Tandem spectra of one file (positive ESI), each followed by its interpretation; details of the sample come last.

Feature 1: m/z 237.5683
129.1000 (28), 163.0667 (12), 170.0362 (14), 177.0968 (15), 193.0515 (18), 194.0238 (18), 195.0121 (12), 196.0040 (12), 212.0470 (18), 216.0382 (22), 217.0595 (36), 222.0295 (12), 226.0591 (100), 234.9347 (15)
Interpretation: Not annotated. RT = 3.9 min

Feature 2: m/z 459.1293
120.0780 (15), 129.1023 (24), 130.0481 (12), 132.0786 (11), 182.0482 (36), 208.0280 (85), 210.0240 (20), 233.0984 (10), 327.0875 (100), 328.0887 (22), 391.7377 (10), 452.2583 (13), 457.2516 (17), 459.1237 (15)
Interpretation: Ion formula probably C16H23N6O8S+. Estimated probability 0.62. RT = 3.9 min.
Possible structures for C16H22N6O8S [M+H]+ (probability): CSc1nc(NC(=O)NC(C(=O)O)C(C)O)c2ncn(C3OC(CO)C(O)C3O)c2n1, p=43%; not listed, p=57%

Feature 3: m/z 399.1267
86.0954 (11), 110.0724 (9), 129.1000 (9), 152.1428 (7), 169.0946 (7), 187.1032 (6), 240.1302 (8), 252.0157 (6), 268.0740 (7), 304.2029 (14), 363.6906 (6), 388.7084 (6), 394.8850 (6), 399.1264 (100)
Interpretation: Composition C17H20N4NaO6+; not identified further. This ion alone may not settle the call. RT = 3.9 min

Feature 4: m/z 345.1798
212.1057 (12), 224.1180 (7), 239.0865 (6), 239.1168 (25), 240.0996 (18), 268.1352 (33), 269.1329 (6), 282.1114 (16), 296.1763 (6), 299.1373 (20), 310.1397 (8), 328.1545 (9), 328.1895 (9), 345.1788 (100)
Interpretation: Main product ions: 299.1373 C17H19N2O3+, 239.1168 C15H15N2O+. Ion formula probably C19H25N2O4+. RT = 4.0 min

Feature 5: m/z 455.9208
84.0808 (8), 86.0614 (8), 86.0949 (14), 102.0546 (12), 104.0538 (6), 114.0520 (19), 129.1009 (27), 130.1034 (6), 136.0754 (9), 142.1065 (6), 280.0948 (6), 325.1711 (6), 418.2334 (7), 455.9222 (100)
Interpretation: Small ions: 136.0754 C8H10NO+, 102.0546 C4H8NO2+, 84.0808 C5H10N+. RT = 4.0 min

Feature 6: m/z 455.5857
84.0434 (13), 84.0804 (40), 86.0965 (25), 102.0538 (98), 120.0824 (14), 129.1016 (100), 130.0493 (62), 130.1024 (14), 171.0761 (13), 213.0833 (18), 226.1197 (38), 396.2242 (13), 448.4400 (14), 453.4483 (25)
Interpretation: Small ions: 130.0493 C5H8NO3+, 129.1016 C6H13N2O+, 102.0538 C4H8NO2+. RT = 4.1 min

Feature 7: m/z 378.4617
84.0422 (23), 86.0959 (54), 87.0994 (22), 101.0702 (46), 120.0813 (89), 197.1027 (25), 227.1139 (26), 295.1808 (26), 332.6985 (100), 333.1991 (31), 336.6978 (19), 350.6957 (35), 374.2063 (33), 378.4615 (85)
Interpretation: Small ions: 101.0702 C4H9N2O+, 86.0959 C5H12N+. RT = 4.1 min

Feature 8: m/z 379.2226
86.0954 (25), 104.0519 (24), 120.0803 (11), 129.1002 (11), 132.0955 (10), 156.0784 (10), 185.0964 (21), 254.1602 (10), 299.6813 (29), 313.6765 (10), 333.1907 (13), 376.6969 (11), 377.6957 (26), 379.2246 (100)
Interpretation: Small ions: 120.0803 C8H10N+, 86.0954 C5H12N+. RT = 4.2 min

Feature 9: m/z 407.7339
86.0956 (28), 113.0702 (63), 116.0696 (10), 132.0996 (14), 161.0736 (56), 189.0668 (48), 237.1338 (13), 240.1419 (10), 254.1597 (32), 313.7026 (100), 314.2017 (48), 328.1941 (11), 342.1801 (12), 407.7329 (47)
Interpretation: Small ions: 116.0696 C5H10NO2+, 113.0702 C5H9N2O+, 86.0956 C5H12N+. RT = 4.2 min

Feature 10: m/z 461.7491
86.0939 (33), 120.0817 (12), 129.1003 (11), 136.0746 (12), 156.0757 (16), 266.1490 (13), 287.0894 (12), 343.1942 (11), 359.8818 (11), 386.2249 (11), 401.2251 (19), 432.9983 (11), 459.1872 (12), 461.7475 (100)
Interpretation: Small ions: 156.0757 C6H10N3O2+, 136.0746 C8H10NO+. RT = 4.3 min

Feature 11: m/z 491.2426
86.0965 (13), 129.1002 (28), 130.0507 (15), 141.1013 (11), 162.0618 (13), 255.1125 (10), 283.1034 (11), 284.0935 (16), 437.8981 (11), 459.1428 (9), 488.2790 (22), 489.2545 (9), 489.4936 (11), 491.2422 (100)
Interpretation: Small ions: 141.1013 C7H13N2O+, 86.0965 C5H12N+. RT = 4.3 min

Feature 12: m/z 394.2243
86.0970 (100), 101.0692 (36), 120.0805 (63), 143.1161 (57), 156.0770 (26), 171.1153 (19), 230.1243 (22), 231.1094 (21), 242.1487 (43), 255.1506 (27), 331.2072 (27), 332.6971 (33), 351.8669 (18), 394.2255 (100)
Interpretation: Small ions: 171.1153 C13H15+, 120.0805 C8H10N+. RT = 4.4 min

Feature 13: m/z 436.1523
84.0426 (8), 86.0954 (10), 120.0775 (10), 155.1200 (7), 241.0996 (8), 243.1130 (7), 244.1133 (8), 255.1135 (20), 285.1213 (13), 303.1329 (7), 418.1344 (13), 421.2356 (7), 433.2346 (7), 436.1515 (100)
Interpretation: Small ions: 86.0954 C5H12N+. RT = 4.4 min

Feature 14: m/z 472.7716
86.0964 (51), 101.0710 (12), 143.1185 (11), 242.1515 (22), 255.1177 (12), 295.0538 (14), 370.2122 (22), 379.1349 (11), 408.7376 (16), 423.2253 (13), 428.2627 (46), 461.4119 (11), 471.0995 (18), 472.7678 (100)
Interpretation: Small ions: 101.0710 C4H9N2O+, 86.0964 C5H12N+. RT = 4.4 min

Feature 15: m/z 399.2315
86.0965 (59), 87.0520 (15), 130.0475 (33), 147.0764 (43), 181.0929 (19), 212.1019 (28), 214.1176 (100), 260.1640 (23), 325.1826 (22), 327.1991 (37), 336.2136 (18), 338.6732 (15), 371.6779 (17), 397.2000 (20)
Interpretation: Small ions: 86.0965 C5H12N+. RT = 4.5 min

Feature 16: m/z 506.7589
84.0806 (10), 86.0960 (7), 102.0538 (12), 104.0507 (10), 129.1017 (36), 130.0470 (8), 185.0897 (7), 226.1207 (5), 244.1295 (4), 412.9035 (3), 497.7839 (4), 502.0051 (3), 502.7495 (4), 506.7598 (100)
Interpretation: Small ions: 129.1017 C6H13N2O+, 102.0538 C4H8NO2+, 84.0806 C5H10N+. RT = 4.5 min

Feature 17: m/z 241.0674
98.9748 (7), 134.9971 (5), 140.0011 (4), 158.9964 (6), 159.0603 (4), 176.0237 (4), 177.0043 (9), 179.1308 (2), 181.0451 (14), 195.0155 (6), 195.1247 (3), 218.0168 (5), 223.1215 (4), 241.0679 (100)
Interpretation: Ion formula probably C9H14NaO6+. RT = 4.5 min

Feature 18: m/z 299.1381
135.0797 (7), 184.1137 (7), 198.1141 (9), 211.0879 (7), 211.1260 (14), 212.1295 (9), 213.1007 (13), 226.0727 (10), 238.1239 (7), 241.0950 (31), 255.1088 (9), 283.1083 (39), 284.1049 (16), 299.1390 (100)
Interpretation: Ion formula probably C17H19N2O3+. RT = 4.6 min

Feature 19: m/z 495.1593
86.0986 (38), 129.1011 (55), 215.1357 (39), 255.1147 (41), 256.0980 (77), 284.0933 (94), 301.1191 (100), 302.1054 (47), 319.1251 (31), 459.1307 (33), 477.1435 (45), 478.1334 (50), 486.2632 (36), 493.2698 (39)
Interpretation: Mass differences fit C6H8O6 to 319.1251. RT = 4.6 min

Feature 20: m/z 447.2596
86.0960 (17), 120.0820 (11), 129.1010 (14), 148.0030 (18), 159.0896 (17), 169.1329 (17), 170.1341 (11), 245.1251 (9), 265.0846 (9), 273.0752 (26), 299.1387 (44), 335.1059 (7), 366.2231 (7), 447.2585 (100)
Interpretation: Small ions: 169.1329 C9H17N2O+, 86.0960 C5H12N+. RT = 4.7 min

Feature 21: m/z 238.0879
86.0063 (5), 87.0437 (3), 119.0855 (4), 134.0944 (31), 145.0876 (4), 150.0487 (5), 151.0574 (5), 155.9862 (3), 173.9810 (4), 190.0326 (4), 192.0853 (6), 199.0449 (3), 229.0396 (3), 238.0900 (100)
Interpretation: Small ions: 119.0855 C9H11+, 87.0437 C4H7O2+. RT = 4.8 min

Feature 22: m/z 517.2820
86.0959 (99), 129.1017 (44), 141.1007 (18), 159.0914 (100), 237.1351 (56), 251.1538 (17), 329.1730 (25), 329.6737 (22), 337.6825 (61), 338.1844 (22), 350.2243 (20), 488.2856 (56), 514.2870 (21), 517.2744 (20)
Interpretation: Small ions: 129.1017 C6H13N2O+, 86.0959 C5H12N+. RT = 4.8 min

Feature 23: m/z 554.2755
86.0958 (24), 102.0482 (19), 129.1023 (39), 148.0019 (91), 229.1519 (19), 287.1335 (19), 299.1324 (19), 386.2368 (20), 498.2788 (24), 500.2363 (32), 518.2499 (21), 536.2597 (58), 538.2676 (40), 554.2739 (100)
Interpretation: Ion formula probably C26H45NNaO8S+. RT = 5.0 min

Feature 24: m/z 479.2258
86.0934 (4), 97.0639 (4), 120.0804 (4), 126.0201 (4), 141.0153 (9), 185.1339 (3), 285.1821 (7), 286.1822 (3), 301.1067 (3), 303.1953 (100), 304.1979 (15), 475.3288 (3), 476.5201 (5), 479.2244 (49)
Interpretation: Ion formula probably C25H35O9+. This scan alone may not settle the call. RT = 5.1 min

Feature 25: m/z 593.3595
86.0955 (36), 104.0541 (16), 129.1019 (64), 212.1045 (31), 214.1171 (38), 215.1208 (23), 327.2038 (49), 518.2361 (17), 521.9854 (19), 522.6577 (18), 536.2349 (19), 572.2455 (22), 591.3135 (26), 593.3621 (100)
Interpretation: Small ions: 129.1019 C6H13N2O+, 86.0955 C5H12N+. RT = 5.1 min

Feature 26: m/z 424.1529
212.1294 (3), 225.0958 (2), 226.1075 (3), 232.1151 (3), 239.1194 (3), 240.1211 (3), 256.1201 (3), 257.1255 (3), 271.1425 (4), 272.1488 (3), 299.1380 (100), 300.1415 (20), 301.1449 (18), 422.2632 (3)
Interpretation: Ion formula probably C19H26N3O6S+. Estimated probability 0.84. RT = 5.3 min

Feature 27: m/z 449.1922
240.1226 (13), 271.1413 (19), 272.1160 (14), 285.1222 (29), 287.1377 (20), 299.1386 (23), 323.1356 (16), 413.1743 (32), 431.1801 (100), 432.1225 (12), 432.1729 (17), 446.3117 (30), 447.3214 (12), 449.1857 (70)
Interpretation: Mass differences fit H2O to 431.1801, C6H10O5 to 287.1377. RT = 5.4 min

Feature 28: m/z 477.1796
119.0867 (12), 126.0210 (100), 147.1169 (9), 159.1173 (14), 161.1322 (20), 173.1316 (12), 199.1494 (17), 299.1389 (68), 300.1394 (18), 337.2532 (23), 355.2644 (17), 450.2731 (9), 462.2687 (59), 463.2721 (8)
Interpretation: Small ions: 173.1316 C13H17+, 161.1322 C12H17+. RT = 5.4 min

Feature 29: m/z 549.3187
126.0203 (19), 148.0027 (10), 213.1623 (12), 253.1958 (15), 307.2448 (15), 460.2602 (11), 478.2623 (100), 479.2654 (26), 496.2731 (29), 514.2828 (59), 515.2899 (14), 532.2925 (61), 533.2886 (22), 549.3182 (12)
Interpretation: Peaks explained: 532.2925 C26H46NO8S+, 213.1623 C16H21+. Ion formula probably C26H49N2O8S+. RT = 5.5 min

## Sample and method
Source: Mus musculus
Instrument: maXis
Title: CalTech murine model autism study
MassIVE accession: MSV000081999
